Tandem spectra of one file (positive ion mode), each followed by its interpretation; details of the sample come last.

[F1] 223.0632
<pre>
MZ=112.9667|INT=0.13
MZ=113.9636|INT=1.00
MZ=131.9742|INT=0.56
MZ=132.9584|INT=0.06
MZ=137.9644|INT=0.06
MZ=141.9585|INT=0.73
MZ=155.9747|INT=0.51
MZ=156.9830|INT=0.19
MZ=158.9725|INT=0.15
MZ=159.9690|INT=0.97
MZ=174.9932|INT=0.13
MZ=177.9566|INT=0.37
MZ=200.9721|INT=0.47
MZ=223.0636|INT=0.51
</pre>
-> Likely inorganic or metal-containing ion. This scan alone may not settle the call. Estimated probability 0.78. Retention 8.5 min.

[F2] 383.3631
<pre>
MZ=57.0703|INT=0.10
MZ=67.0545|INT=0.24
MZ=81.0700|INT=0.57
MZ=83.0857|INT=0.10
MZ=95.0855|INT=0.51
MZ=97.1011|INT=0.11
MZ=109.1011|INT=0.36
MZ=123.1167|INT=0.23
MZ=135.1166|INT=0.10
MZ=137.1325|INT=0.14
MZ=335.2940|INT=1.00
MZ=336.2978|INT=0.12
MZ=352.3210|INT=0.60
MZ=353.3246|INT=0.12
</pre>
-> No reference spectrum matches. Ranked ion formulas (unconfirmed): C23H47N2O2+ (77% of fragment height). Neutral losses: CH5N to 352.3210. Low-mass fragments fit 137.1325 C10H17+, 135.1166 C10H15+, 123.1167 C9H15+, 109.1011 C8H13+, 97.1011 C7H13+, 95.0855 C7H11+, 83.0857 C6H11+, 81.0700 C6H9+, 67.0545 C5H7+, 57.0703 C4H9+. Retention 8.5 min.

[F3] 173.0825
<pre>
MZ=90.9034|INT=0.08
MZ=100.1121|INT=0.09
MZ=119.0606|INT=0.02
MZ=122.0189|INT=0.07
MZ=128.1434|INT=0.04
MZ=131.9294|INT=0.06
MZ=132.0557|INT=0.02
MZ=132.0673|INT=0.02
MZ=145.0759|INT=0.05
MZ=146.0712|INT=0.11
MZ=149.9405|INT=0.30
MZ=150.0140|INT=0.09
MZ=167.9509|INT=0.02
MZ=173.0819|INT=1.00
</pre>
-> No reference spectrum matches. No confident formula. Neutral losses: HCN to 146.0712. Low-mass fragments fit 146.0712 C8H8N3+, 145.0759 C9H9N2+, 132.0557 C7H6N3+, 119.0606 C7H7N2+. Retention 8.4 min.

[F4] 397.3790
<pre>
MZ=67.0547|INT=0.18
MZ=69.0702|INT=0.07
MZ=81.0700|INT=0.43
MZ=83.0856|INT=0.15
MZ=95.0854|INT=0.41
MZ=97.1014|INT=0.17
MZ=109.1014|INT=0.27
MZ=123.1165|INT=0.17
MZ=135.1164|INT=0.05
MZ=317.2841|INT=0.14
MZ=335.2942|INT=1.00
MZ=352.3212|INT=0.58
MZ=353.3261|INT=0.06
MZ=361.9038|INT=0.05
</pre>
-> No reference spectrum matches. Ranked ion formulas (unconfirmed): C24H49N2O2+ (66% of fragment height). Neutral losses: C2H7N to 352.3212. Low-mass fragments fit 123.1165 C9H15+, 109.1014 C8H13+, 97.1014 C7H13+, 95.0854 C7H11+, 83.0856 C6H11+, 81.0700 C6H9+, 69.0702 C5H9+, 67.0547 C5H7+. Retention 8.5 min.

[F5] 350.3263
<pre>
MZ=56.9552|INT=0.04
MZ=57.0703|INT=0.37 C4H9+
MZ=71.0857|INT=0.31 C5H11+
MZ=85.1013|INT=0.27 C6H13+
MZ=89.0597|INT=1.00
MZ=90.0628|INT=0.08
MZ=90.9766|INT=0.26
MZ=93.0434|INT=0.05
MZ=127.0041|INT=0.04
MZ=127.8336|INT=0.04
MZ=133.0859|INT=0.12
MZ=151.0966|INT=0.71 C6H15O4+ loss of C13H29N
MZ=220.1759|INT=0.06
MZ=256.7818|INT=0.06
</pre>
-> Tentatively 2-[2-(2-tridecoxyethoxy)ethoxy]ethanol, CCCCCCCCCCCCCOCCOCCOCCO or a related isomer (C19H40O4, [M+NH4]+). Class: Organooxygen compounds. Estimated probability 0.57. Retention 8.4 min.
Candidates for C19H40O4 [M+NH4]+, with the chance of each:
- 2-[2-(2-tridecoxyethoxy)ethoxy]ethanol, CCCCCCCCCCCCCOCCOCCOCCO (0.57)
- 2-[2-[2-(11-methyldodecoxy)ethoxy]ethoxy]ethanol, CC(C)CCCCCCCCCCOCCOCCOCCO (0.07)
- something else (0.36)

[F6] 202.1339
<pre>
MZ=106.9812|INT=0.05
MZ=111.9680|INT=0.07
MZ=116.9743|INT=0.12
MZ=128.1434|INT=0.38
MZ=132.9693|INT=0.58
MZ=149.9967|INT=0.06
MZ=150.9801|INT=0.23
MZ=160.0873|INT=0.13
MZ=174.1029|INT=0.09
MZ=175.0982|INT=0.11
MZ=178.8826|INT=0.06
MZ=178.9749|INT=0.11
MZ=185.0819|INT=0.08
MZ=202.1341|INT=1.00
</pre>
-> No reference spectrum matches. No confident formula. Neutral losses: C2H4 to 174.1029, C3H6 to 160.0873. Low-mass fragments fit 128.1434 C8H18N+. Retention 8.3 min.

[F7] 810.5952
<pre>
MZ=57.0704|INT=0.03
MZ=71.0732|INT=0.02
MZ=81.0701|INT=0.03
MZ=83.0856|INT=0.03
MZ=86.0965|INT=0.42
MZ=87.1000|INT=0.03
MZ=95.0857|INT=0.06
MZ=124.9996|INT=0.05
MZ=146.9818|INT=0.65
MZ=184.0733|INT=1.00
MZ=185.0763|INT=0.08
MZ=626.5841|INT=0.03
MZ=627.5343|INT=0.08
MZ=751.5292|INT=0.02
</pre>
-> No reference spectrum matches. No confident formula. Low-mass fragments fit 95.0857 C7H11+, 86.0965 C5H12N+. Retention 8.6 min.

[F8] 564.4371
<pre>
MZ=58.9154|INT=0.01
MZ=60.0812|INT=0.03
MZ=86.0964|INT=0.12 C5H12N+
MZ=104.1069|INT=1.00 C5H14NO+
MZ=124.9999|INT=0.10 C2H6O4P+
MZ=151.8647|INT=0.02
MZ=184.0729|INT=0.15 C5H15NO4P+
MZ=297.8742|INT=0.02
MZ=564.4354|INT=0.12 C30H63NO6P+ (precursor)
</pre>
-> Likely formula C30H62NO6P ([M+H]+, ion C30H63NO6P+). Class: Glycerophospholipids. Estimated probability 0.94. Retention 8.6 min.

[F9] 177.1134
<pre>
MZ=58.0656|INT=0.14 C3H8N+ loss of C6H5N3
MZ=88.0217|INT=0.14
MZ=94.0647|INT=0.03 C6H8N+ loss of C3H5N3
MZ=95.0603|INT=0.04 C5H7N2+ loss of C4H6N2
MZ=118.0859|INT=0.06
MZ=119.0494|INT=0.30
MZ=135.0909|INT=0.04 C8H11N2+ loss of CH2N2
MZ=136.0871|INT=0.14 C7H10N3+ loss of C2H3N
MZ=137.0944|INT=0.03 C7H11N3+•
MZ=148.0869|INT=0.05 C8H10N3+ loss of CH3N
MZ=149.0823|INT=0.04 C7H9N4+ loss of C2H4
MZ=159.0914|INT=0.04
MZ=160.0873|INT=0.05 C9H10N3+ loss of NH3
MZ=177.1139|INT=1.00 C9H13N4+ (precursor)
</pre>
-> Tentative composition C9H13N4+. Another ion of the same compound would help confirm this. Estimated probability 0.90. Retention 8.5 min.

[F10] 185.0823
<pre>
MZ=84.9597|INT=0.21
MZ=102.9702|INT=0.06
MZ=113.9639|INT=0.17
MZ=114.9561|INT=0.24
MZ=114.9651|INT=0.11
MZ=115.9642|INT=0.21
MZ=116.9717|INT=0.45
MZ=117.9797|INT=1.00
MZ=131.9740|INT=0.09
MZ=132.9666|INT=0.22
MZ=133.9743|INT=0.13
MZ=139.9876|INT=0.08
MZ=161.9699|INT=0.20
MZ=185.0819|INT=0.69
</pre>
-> Likely inorganic or metal-containing ion. Estimated probability 0.80. Retention 8.4 min.

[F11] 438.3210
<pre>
MZ=57.0704|INT=0.11 C4H9+
MZ=64.9943|INT=0.01
MZ=69.0702|INT=0.16 C5H9+
MZ=71.0858|INT=0.21 C5H11+
MZ=111.1169|INT=0.08 C8H15+
MZ=117.0572|INT=0.01
MZ=129.1274|INT=0.11 C8H17O+
MZ=133.0842|INT=0.02
MZ=149.0234|INT=1.00 C8H5O3+
MZ=150.0269|INT=0.03
MZ=167.0339|INT=0.12 C8H7O4+
MZ=214.7558|INT=0.02
</pre>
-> Likely formula C25H40O5 ([M+NH4]+, ion C25H44NO5+). Estimated probability 0.80. Retention 8.4 min.

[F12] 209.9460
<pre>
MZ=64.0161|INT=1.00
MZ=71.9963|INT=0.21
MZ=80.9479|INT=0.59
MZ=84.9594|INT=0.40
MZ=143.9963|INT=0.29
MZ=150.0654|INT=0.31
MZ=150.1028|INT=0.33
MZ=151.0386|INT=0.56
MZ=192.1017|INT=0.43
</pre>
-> Likely inorganic or metal-containing ion. This scan alone may not settle the call. Estimated probability 0.78. Retention 8.5 min.

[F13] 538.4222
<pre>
MZ=60.0812|INT=0.03
MZ=68.0994|INT=0.01
MZ=78.0129|INT=0.01
MZ=81.0698|INT=0.02
MZ=86.0964|INT=0.12 C5H12N+
MZ=89.8852|INT=0.02
MZ=104.1070|INT=1.00 C5H14NO+
MZ=107.0857|INT=0.02
MZ=125.0001|INT=0.04
MZ=135.1160|INT=0.02
MZ=184.0737|INT=0.13 C5H15NO4P+
MZ=245.1074|INT=0.02
MZ=497.2776|INT=0.02
MZ=538.4218|INT=0.10 C28H61NO6P+ (precursor)
</pre>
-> Likely formula C28H60NO6P ([M+H]+, ion C28H61NO6P+). Class: Glycerophospholipids. Estimated probability 0.87. Retention 8.5 min.

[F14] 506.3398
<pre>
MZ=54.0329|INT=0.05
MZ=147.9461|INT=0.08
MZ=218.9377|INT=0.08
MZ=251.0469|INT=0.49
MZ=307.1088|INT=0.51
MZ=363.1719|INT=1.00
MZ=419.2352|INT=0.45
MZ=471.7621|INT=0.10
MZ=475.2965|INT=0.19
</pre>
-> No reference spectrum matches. Ranked ion formulas (unconfirmed): C29H49NO4P+ (76% of fragment height). Neutral losses: CH5N to 475.2965. Retention 8.6 min.

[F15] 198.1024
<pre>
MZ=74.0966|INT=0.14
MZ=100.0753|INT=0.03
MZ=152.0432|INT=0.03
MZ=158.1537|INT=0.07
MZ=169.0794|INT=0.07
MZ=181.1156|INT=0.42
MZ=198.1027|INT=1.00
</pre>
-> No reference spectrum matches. No confident formula. Low-mass fragments fit 74.0966 C4H12N+. Retention 8.4 min.

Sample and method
Sample origin: Homo sapiens
MS platform: Q Exactive
This injection: material: serum (NIST SRM 1950); method: Kinetex 2.6 um C18; extract: 80% ethanol; dose: dilution factor 1
Data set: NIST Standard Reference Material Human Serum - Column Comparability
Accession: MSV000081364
